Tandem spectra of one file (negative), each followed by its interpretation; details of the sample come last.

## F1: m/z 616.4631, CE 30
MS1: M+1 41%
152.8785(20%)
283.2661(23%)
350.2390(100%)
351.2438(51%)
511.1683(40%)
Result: Likely formula C34H67NO6S ([M-H]-, ion C34H66NO6S-). Class: Fatty Acyls. This scan alone may not settle the call. Elutes at 431 s.

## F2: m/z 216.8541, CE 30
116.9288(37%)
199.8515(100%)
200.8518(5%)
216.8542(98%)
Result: Reads as inorganic or metal-containing ion. Elutes at 431 s.

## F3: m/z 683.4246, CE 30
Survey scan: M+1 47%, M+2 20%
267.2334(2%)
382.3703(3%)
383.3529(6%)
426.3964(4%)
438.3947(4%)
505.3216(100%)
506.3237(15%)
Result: Formula candidates: C34H59N4O10- (90% of fragment height). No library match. Elutes at 431 s.

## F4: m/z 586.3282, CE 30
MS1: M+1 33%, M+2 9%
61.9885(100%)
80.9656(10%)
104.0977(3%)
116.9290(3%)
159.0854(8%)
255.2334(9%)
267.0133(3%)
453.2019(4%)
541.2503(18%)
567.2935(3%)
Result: Formula candidates: C26H52NO11S- (65% of fragment height). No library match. Elutes at 432 s.

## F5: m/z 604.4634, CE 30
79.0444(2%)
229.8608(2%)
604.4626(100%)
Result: Best ion formula, uncertain: C33H66NO6S-. Another ion of the same compound would help confirm this. Elutes at 432 s.

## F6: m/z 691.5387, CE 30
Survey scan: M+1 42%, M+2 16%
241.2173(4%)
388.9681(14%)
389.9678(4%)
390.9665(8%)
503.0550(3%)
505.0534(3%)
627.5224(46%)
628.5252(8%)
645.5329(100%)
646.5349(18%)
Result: Reads as inorganic or metal-containing ion. Elutes at 432 s.

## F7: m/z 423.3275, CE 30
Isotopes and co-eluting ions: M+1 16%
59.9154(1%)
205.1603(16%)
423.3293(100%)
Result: Likely formula C29H44O2 ([M-H]-, ion C29H43O2-). Class: Benzene and substituted derivatives. This scan alone may not settle the call. Elutes at 433 s.
Possible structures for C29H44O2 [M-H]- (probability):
0.30 Antioxidant 702, CC(C)(C)c1cc(Cc2cc(C(C)(C)C)c(O)c(C(C)(C)C)c2)cc(C(C)(C)C)c1O
0.08 CC(C)(C)c1cc(Cc2cc(C(C)(C)C)cc(C(C)(C)C)c2O)c(O)c(C(C)(C)C)c1
0.05 CC(C)(C)CC(C)(C)c1ccc(O)c(Cc2cc(C(C)(C)CC(C)(C)C)ccc2O)c1
0.57 not listed

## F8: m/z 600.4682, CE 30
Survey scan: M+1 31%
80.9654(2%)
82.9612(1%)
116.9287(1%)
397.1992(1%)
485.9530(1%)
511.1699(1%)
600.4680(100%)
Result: Best ion formula, uncertain: C34H66NO5S-. This scan alone may not settle the call. Elutes at 433 s.

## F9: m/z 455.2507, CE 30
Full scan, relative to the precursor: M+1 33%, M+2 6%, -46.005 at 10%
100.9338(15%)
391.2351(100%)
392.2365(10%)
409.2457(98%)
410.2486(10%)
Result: Losses from the precursor: CH2O2 to 409.2457, CH2O2 + H2O to 391.2351. Formula candidates: C20H39O11- (66% of fragment height). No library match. Elutes at 435 s.

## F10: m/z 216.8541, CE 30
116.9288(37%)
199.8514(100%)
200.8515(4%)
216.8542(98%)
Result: Reads as inorganic or metal-containing ion. Elutes at 435 s.

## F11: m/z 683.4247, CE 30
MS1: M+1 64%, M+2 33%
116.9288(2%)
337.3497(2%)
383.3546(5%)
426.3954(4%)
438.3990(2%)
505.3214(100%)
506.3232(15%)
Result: Formula candidates: C34H59N4O10- (89% of fragment height). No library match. Elutes at 436 s.

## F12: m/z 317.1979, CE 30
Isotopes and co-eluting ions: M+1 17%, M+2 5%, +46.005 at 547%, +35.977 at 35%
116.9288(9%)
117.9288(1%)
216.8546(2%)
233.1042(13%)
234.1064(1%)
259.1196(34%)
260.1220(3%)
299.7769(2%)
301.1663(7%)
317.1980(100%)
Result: Best ion formula, uncertain: C16H29O6-. Another ion of the same compound would help confirm this. Elutes at 436 s.

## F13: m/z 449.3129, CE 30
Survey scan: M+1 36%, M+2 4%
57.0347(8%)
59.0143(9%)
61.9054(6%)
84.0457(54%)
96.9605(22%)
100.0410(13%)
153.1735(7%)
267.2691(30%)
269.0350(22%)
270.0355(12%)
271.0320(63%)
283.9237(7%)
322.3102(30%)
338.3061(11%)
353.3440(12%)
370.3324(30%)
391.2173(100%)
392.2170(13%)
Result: No formula scored well. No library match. Elutes at 436 s.

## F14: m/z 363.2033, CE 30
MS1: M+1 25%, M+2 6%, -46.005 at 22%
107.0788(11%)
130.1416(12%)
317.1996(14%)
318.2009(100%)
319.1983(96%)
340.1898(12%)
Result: The ion is C17H31O8-. This scan alone may not settle the call. Some main peaks are unassigned, so the spectrum may be mixed. Elutes at 436 s.

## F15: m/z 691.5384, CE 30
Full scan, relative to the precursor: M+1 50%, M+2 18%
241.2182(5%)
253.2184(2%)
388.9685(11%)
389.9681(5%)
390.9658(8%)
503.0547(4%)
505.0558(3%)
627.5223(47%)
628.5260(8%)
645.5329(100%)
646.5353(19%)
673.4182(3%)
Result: Reads as inorganic or metal-containing ion. Elutes at 437 s.

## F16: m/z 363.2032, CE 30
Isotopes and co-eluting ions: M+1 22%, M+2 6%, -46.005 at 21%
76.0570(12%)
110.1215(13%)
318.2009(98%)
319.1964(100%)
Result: The ion is C17H31O8-. This scan alone may not settle the call. Some main peaks are unassigned, so the spectrum may be mixed. Elutes at 437 s.

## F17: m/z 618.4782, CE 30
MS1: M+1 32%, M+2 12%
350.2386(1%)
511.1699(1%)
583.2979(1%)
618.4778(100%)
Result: Best ion formula, uncertain: C34H68NO6S-. Elutes at 437 s.

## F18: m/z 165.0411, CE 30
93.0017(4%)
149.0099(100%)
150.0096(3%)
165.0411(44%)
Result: Formula candidates: C6H13OS2- (70% of fragment height). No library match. Elutes at 438 s.

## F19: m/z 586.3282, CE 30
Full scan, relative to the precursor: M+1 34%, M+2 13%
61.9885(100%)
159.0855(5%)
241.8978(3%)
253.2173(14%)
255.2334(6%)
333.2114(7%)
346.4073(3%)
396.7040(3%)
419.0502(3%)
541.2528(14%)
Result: Formula candidates: C26H52NO11S- (67% of fragment height). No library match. Elutes at 438 s.

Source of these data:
Sample origin: Thermus thermophilus
Acquired on: Thermo Orbitrap Exploris 120
Study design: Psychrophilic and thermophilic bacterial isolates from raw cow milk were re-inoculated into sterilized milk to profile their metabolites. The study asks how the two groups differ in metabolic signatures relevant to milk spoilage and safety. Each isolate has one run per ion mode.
Sample: group: thermophile; strain: isolate AR1; treatment: thermophilic isolate inoculated, 55 C for 48 hours; method: negative ion mode; material: sterilized milk culture
Dataset: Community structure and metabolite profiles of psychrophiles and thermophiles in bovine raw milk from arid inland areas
